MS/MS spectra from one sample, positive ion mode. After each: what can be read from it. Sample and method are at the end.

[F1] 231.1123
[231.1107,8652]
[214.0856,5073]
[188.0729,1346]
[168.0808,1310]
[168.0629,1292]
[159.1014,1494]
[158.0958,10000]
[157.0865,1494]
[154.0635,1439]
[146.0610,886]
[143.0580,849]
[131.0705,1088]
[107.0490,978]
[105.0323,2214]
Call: Ion C13H15N2O2+, likely [M+H]+ of C13H14N2O2; structure open. Confidence 0.77. RT = 1.8 min.
Chance of each structure for C13H14N2O2 [M+H]+: 45% Tetrahydroharman-3-carboxylic acid, CC1NC(C(=O)O)Cc2c1[nH]c1ccccc21 | 55% something else
Fragment ions: 105.0323 C7H5O+ | 107.0490 C7H7O+ | 158.0958 C11H12N+ | 168.0808 C12H10N+ | 214.0856 C13H12NO2+ | 231.1107 C13H15N2O2+ (precursor)

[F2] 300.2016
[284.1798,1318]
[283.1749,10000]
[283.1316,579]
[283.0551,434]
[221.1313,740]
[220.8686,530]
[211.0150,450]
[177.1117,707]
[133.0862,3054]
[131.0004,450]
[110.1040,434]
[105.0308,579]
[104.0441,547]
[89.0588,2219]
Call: [M+NH4]+ of C12H26O7; best candidate, uncertain: Hexaethylene glycol, OCCOCCOCCOCCOCCOCCO. This scan alone may not settle the call. Confidence 0.54. RT = 1.8 min.
Chance of each structure for C12H26O7 [M+NH4]+: 54% Hexaethylene glycol, OCCOCCOCCOCCOCCOCCO | 46% something else
Fragment ions: 89.0588 C4H9O2+ | 133.0862 C6H13O3+ | 283.1749 C12H27O7+

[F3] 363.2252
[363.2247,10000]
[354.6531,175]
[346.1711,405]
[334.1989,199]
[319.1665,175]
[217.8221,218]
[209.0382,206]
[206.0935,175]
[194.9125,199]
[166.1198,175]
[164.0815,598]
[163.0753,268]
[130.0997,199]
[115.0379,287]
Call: The ion is C18H32N2NaO4+. This ion alone may not settle the call. RT = 2.1 min

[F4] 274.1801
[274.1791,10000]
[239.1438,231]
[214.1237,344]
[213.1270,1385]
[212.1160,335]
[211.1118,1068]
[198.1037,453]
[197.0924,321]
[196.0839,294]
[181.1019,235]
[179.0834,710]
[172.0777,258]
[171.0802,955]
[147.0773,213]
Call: Tentative composition C17H24NO2+. RT = 2.1 min

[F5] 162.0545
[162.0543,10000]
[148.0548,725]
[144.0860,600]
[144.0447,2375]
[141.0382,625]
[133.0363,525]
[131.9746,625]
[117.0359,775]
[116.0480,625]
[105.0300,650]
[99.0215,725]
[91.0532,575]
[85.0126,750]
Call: Ion C9H8NO2+, likely [M+H]+ of C9H7NO2; structure open. RT = 1.6 min

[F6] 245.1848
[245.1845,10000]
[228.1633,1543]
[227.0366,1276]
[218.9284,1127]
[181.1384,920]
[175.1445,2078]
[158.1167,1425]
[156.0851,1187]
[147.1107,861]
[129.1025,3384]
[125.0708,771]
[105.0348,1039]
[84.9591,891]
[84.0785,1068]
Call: Tentative composition C12H25N2O3+. RT = 1.5 min

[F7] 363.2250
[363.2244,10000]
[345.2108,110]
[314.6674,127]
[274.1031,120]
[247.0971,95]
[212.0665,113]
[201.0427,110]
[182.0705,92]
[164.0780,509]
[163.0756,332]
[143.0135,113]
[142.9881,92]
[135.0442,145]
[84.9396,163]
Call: The ion is C18H32N2NaO4+. This ion alone may not settle the call. RT = 2.1 min

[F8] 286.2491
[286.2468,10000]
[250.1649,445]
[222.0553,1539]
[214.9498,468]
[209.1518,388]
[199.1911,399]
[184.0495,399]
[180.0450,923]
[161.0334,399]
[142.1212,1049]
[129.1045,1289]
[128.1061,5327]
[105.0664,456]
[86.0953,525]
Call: Ion C15H32N3O2+, likely [M+H]+ of C15H31N3O2; structure open. This scan alone may not settle the call. Confidence 0.75. RT = 1.9 min.
Fragment ions: 86.0953 C5H12N+ | 105.0664 C3H9N2O2+ | 128.1061 C7H14NO+ | 142.1212 C8H16NO+ | 286.2468 C15H32N3O2+ (precursor)

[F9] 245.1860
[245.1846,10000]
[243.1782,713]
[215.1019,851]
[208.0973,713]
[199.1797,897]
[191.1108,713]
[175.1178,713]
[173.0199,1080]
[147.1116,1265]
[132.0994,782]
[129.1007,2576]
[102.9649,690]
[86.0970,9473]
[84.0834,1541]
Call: Ion C12H25N2O3+, likely [M+H]+ of C12H24N2O3; structure open. Class: Carboxylic acids and derivatives. Confidence 0.90. RT = 1.7 min.
Chance of each structure for C12H24N2O3 [M+H]+: 10% Leucylleucine, CC(C)CC(N)C(=O)NC(CC(C)C)C(=O)O | 5% H-Leu-Ile-OH, CCC(C)C(NC(=O)C(N)CC(C)C)C(=O)O | 85% something else
Fragment ions: 86.0970 C5H12N+ | 147.1116 C6H15N2O2+ | 199.1797 C11H23N2O+

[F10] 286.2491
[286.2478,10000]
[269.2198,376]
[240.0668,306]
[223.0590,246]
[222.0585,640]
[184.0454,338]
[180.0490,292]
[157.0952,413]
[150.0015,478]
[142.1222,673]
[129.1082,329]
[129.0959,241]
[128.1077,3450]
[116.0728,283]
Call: Tentative composition C15H32N3O2+. This scan alone may not settle the call. RT = 1.9 min

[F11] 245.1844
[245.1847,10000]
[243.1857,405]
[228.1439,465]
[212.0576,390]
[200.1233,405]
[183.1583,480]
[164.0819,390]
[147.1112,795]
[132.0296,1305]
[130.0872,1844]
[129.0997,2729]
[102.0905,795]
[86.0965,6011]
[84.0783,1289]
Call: The ion is C12H25N2O3+. This scan alone may not settle the call. RT = 1.7 min

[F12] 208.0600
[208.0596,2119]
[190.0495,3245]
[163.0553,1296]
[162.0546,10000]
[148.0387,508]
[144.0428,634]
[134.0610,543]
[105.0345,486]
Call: Ion C10H10NO4+, likely [M+H]+ of C10H9NO4; structure open. This scan alone may not settle the call. Confidence 0.88. RT = 1.6 min.
Fragment ions: 148.0387 C8H6NO2+ | 162.0546 C9H8NO2+ | 190.0495 C10H8NO3+ | 208.0596 C10H10NO4+ (precursor)

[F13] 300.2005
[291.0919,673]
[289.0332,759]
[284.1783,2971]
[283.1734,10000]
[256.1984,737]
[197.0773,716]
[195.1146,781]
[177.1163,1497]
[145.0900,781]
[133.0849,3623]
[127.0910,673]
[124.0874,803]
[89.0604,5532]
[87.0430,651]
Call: [M+NH4]+ of C12H26O7; best candidate, uncertain: Hexaethylene glycol, OCCOCCOCCOCCOCCOCCO. This scan alone may not settle the call. Confidence 0.54. RT = 1.8 min.
Chance of each structure for C12H26O7 [M+NH4]+: 54% Hexaethylene glycol, OCCOCCOCCOCCOCCOCCO | 46% something else
Fragment ions: 87.0430 C4H7O2+ | 133.0849 C6H13O3+ | 283.1734 C12H27O7+

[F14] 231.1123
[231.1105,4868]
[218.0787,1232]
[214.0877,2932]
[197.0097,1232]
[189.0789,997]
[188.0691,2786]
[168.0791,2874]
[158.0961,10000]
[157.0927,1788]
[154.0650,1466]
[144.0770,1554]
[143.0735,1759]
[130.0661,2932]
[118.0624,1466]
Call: The ion is C13H15N2O2+. This scan alone may not settle the call. RT = 1.8 min

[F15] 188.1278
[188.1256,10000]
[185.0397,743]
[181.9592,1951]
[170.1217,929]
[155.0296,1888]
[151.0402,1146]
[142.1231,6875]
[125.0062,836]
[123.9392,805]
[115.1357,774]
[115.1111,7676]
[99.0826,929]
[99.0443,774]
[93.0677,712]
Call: Losses from the precursor: CH2O2 to 142.1231. Low-mass fragments fit 99.0443 C5H7O2+. RT = 1.7 min

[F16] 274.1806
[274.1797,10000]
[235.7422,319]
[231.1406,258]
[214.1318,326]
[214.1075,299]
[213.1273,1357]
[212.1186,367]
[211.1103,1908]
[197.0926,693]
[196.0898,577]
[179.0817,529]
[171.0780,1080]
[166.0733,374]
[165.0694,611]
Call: Tentative composition C17H24NO2+. RT = 2.0 min

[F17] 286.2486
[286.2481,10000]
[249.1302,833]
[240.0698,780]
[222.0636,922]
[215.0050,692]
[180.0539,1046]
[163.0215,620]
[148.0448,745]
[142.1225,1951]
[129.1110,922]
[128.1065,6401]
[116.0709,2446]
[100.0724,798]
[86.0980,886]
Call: Ion C15H32N3O2+, likely [M+H]+ of C15H31N3O2; structure open. This scan alone may not settle the call. Confidence 0.75. RT = 1.9 min.
Fragment ions: 116.0709 C5H10NO2+ | 128.1065 C7H14NO+ | 142.1225 C8H16NO+ | 286.2481 C15H32N3O2+ (precursor)

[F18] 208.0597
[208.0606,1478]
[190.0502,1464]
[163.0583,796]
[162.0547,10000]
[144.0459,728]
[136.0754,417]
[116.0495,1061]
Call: Tentative composition C10H10NO4+. This scan alone may not settle the call. Confidence 0.88. RT = 1.5 min.
Fragment ions: 116.0495 C8H6N+ | 136.0754 C8H10NO+ | 162.0547 C9H8NO2+ | 208.0606 C10H10NO4+ (precursor)

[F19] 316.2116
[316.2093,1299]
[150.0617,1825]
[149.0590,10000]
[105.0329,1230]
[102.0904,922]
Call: Tentative composition C16H30NO5+. This scan alone may not settle the call. Confidence 0.87. RT = 2.0 min.
Fragment ions: 102.0904 C5H12NO+ | 105.0329 C7H5O+ | 149.0590 C9H9O2+ | 316.2093 C16H30NO5+ (precursor)

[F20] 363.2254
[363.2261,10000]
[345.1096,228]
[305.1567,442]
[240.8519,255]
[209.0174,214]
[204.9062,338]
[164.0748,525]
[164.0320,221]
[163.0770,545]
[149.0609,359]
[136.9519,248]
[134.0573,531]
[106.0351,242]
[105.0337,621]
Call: The ion is C18H32N2NaO4+. This ion alone may not settle the call. RT = 2.1 min

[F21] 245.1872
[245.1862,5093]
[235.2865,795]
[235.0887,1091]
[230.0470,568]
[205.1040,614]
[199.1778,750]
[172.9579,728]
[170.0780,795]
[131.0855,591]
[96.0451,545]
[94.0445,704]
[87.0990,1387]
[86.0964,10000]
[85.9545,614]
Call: Low-mass fragments fit 86.0964 C5H12N+. Possible markers: 86.0964 (leucine or isoleucine immonium). RT = 2.0 min

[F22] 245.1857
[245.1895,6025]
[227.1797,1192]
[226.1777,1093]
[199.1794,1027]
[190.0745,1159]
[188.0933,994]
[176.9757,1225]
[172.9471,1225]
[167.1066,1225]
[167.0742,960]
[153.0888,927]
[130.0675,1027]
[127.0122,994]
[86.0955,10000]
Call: Losses from the precursor: CH2O2 to 199.1794. Low-mass fragments fit 86.0955 C5H12N+. Possible markers: 86.0955 (leucine or isoleucine immonium). Formula candidates: C12H25N2O3+, score 0.24. RT = 2.0 min

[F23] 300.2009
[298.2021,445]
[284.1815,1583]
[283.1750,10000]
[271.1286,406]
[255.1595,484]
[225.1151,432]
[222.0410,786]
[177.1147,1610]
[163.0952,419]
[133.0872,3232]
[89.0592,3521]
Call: Tentative composition C12H30NO7+. Confidence 0.88. RT = 1.8 min.
Fragment ions: 89.0592 C4H9O2+ | 163.0952 C7H15O4+ | 283.1750 C12H27O7+

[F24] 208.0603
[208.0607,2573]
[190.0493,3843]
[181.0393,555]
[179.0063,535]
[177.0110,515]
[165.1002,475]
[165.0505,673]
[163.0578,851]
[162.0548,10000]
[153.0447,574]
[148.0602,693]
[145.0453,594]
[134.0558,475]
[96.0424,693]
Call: Ion C10H10NO4+, likely [M+H]+ of C10H9NO4; structure open. This scan alone may not settle the call. Confidence 0.88. RT = 1.5 min.
Fragment ions: 162.0548 C9H8NO2+ | 190.0493 C10H8NO3+ | 208.0607 C10H10NO4+ (precursor)

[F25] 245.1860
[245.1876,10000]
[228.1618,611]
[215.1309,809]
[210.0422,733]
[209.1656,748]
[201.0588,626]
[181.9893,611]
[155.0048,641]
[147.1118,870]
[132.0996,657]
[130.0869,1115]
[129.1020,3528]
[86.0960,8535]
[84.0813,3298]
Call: Formula candidates: C12H25N2O3+, score 0.80. If right, neutral C12H24N2O3, [M+H]+. Under C12H25N2O3+: peaks explained: 147.1118 C6H15N2O2+, 129.1020 C6H13N2O+, 86.0960 C5H12N+, 84.0813 C5H10N+. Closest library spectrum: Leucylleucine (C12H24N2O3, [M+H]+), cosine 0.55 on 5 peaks; too weak to name it. RT = 1.7 min

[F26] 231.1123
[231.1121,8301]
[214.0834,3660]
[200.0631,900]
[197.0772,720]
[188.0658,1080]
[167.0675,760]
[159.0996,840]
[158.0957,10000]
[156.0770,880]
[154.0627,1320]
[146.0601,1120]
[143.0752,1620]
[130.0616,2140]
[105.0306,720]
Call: Likely Tetrahydroharman-3-carboxylic acid, CC1NC(C(=O)O)Cc2c1[nH]c1ccccc21 (C13H14N2O2, [M+H]+). Class: Harmala alkaloids. This scan alone may not settle the call. Confidence 0.77. RT = 1.8 min.
Chance of each structure for C13H14N2O2 [M+H]+: 77% Tetrahydroharman-3-carboxylic acid, CC1NC(C(=O)O)Cc2c1[nH]c1ccccc21 | 23% something else
Fragment ions: 146.0601 C9H8NO+ | 158.0957 C11H12N+ | 231.1121 C13H15N2O2+ (precursor)

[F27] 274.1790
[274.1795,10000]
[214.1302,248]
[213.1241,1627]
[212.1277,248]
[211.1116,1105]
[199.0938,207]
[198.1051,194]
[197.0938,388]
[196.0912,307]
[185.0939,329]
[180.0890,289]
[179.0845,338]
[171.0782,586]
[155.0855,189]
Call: Tentative composition C17H24NO2+. This scan alone may not settle the call. RT = 2.0 min

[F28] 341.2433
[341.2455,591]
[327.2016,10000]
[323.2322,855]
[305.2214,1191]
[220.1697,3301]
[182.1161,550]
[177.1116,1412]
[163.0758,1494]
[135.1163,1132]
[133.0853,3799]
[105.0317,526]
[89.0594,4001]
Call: Losses from the precursor: 2 H2O to 305.2214. Low-mass fragments fit 135.1163 C10H15+, 89.0594 C4H9O2+. Possible markers: 89.0594 (polyethylene glycol unit). RT = 2.1 min

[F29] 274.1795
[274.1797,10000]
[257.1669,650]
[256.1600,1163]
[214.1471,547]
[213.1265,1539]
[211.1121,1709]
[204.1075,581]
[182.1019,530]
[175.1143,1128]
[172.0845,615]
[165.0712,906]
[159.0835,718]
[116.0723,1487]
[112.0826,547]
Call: Tentative composition C17H24NO2+. This scan alone may not settle the call. RT = 2.0 min

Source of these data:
Organism or sample type: Homo sapiens
Acquired on: maXis
Run details: material: feces
Dataset: Danone fermentation study
Repository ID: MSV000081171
